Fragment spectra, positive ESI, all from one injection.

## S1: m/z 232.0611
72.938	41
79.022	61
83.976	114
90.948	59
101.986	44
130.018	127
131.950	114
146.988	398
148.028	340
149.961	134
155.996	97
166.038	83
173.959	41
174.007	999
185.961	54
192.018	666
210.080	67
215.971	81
Ion formula probably C7H15NNaO4S+. The call may need more than this one scan. Much of the strong signal is not assigned to this ion. RT = 90 s

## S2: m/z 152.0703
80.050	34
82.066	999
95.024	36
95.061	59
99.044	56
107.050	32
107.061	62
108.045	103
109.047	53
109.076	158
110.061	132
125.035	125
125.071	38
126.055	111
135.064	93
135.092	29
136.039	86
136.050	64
Ion formula probably C8H10NO2+. Estimated probability 0.53. RT = 69 s.
Peak assignments: 82.066 C5H8N+ loss of C3H2O2; 99.044 C5H7O2+ loss of C3H3N; 108.045 C6H6NO+ loss of C2H4O; 110.061 C6H8NO+ loss of C2H2O; 126.055 C6H8NO2+ loss of C2H2; 136.039 C7H6NO2+ loss of CH4

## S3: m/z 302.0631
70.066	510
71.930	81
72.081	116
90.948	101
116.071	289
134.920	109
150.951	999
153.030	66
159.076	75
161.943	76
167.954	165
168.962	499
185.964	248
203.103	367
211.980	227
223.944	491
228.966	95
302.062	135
Reads as inorganic or metal-containing ion. Estimated probability 0.80. RT = 114 s

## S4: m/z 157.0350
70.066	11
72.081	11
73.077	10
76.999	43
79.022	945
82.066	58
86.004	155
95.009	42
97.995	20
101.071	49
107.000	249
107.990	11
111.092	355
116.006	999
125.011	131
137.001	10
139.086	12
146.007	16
Ion formula probably C4H13O2S2+. The call may need more than this one scan. Much of the strong signal is not assigned to this ion. RT = 80 s

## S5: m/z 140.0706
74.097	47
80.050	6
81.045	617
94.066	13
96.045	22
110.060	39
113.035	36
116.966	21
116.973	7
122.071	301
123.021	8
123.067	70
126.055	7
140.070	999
Ion formula probably C7H10NO2+. RT = 66 s

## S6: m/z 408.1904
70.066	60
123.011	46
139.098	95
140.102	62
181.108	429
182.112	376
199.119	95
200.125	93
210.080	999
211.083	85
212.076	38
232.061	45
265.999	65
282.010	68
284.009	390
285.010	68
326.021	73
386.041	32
Low-mass fragments fit 139.098 C6H11N4+, 70.066 C4H8N+. RT = 86 s

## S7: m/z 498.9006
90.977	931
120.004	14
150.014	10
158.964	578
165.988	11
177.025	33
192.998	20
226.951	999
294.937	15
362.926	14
Probably not a sample metabolite as such: salt cluster ion, C7H3O10F6Na6+. Estimated probability 0.96. RT = 63 s

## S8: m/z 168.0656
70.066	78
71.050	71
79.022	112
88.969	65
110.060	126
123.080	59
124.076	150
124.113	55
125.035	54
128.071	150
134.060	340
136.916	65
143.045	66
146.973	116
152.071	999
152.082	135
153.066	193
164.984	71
Ion formula C8H10NO3+; adduct and structure open. RT = 117 s

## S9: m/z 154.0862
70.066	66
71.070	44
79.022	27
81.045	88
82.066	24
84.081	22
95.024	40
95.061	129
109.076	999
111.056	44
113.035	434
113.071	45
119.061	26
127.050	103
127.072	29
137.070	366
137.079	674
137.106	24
Ion formula probably C8H12NO2+. Much of the strong signal is not assigned to this ion. RT = 106 s

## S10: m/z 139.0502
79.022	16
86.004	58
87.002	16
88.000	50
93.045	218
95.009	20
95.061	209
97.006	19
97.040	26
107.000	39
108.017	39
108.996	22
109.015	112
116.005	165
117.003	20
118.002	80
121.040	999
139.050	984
[M+H]+ of C6H6N2O2; best candidate, uncertain: Urocanic acid, O=C(O)C=Cc1cnc[nH]1. Estimated probability 0.67. RT = 93 s.
Peak assignments: 93.045 C5H5N2+ loss of CH2O2; 95.061 C5H7N2+ loss of CO2; 109.015 C5H3NO2+•; 121.040 C6H5N2O+ loss of H2O; 139.050 C6H7N2O2+ precursor
Candidates for C6H6N2O2 [M+H]+, with the chance of each: Urocanic acid, O=C(O)C=Cc1cnc[nH]1: 67%; 2-(1H-pyrimidin-6-ylidene)acetic acid, O=C(O)C=C1C=CN=CN1: 13%; OC(O)=CC=C1N=CC=N1 (in silico): 3%; not listed: 17%

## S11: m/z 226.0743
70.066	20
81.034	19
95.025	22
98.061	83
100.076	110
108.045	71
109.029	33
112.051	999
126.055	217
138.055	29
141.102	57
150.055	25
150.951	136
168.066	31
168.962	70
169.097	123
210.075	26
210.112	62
Low-mass fragments fit 112.051 C4H6N3O+, 108.045 C6H6NO+, 100.076 C5H10NO+, 98.061 C5H8NO+. RT = 91 s

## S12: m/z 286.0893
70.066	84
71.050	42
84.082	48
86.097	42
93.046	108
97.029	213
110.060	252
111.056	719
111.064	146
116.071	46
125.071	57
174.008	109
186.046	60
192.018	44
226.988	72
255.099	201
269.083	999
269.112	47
Ion formula probably C10H17NNaO7+. This ion alone may not settle the call. Much of the strong signal is not assigned to this ion. RT = 107 s

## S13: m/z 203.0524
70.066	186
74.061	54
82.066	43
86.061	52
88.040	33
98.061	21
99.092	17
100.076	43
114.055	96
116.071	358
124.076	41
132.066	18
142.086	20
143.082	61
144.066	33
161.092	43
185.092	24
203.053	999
No annotation. RT = 68 s

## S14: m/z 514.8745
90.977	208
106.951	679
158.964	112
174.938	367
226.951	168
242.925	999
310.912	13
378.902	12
Reads as inorganic or metal-containing ion. Estimated probability 0.80. RT = 61 s

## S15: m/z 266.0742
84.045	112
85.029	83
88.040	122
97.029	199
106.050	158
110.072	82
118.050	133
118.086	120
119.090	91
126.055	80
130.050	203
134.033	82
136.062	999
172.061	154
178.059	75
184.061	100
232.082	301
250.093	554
Low-mass fragments fit 136.062 C5H6N5+, 130.050 C5H8NO3+, 126.055 C6H8NO2+, 118.086 C5H12NO2+, 118.050 C4H8NO3+, 106.050 C3H8NO3+, 97.029 C5H5O2+, 88.040 C3H6NO2+, 84.045 C4H6NO+. Possible markers: 136.062 (protonated adenine). RT = 68 s

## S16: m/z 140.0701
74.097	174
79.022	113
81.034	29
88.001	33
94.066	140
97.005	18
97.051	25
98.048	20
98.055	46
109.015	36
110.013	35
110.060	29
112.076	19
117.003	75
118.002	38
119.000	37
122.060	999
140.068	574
Mass differences fit H2O to 122.060, CH2O2 to 94.066. Low-mass fragments fit 122.060 C7H8NO+, 94.066 C6H8N+, 74.097 C4H12N+. RT = 99 s

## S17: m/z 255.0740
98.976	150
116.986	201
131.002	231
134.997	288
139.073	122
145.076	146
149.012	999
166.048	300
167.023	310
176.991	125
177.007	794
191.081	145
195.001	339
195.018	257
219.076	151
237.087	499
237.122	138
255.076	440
Low-mass fragments fit 145.076 C9H9N2+. RT = 111 s

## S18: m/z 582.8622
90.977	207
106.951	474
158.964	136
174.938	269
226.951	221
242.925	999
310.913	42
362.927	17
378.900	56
Reads as inorganic or metal-containing ion. Estimated probability 0.80. RT = 62 s

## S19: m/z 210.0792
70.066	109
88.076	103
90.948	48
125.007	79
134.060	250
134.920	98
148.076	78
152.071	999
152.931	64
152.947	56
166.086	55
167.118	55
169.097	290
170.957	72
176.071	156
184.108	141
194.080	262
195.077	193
Low-mass fragments fit 88.076 C4H10NO+. RT = 108 s

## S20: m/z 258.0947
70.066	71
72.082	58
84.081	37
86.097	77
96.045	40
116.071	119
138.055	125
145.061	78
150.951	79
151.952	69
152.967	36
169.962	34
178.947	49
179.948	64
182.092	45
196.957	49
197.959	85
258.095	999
Ion formula probably C9H17NNaO6+. This ion alone may not settle the call. RT = 109 s

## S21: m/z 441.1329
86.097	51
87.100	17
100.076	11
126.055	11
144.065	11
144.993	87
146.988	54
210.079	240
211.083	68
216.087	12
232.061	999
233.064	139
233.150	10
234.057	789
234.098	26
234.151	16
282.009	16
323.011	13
Ion formula probably C14H30N2NaO8S2+. Likely class: Oxazinanes. Estimated probability 0.86. RT = 77 s.
Peak assignments: 86.097 C5H12N+; 144.993 C3H6NaO3S+; 210.079 C7H16NO4S+

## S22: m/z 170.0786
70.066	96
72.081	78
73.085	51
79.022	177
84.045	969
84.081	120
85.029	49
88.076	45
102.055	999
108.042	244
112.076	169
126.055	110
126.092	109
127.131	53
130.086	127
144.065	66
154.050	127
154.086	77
C6H13NNaO3+; most likely C6H13NO3 as [M+Na]+. No structure assigned. This ion alone may not settle the call. Estimated probability 0.76. RT = 108 s.
Peak assignments: 70.066 C4H8N+ loss of C2H5NaO3; 72.081 C4H10N+ loss of C2H3NaO3; 84.045 C4H6NO+ loss of C2H7NaO2; 84.081 C5H10N+ loss of CH3NaO3; 85.029 C4H5O2+ loss of C2H8NNaO; 88.076 C4H10NO+ loss of C2H3NaO2; 102.055 C4H8NO2+ loss of C2H5NaO; 108.042 C4H7NNaO+ loss of C2H6O2; 112.076 C6H10NO+ loss of H3NaO2; 130.086 C6H12NO2+ loss of HNaO

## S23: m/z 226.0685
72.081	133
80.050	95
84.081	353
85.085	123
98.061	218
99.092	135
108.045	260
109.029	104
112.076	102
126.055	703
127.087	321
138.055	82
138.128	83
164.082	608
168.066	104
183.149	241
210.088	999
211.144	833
Ion formula C8H13NNaO5+; adduct and structure open. This ion alone may not settle the call. RT = 115 s

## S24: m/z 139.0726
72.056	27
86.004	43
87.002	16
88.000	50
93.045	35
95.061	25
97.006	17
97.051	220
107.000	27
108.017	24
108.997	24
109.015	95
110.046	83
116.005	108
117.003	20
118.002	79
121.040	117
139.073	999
Ion formula probably C4H7N6+. May be an in-source fragment. RT = 99 s

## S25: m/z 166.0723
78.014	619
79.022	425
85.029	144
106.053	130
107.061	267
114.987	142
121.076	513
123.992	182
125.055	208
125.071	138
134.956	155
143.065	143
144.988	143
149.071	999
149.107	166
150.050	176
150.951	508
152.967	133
Ion formula probably C6H8N5O+. The call may need more than this one scan. Much of the strong signal is not assigned to this ion. RT = 107 s

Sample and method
Organism: Streptomyces sp. 11-1-2
Acquired on: Q Exactive
Material: agar culture ethyl acetate extract
Genotype: wild type
Time: 14 days
Strain: 11-1-2
Medium: modified maltose-yeast extract-malt extract agar
Project: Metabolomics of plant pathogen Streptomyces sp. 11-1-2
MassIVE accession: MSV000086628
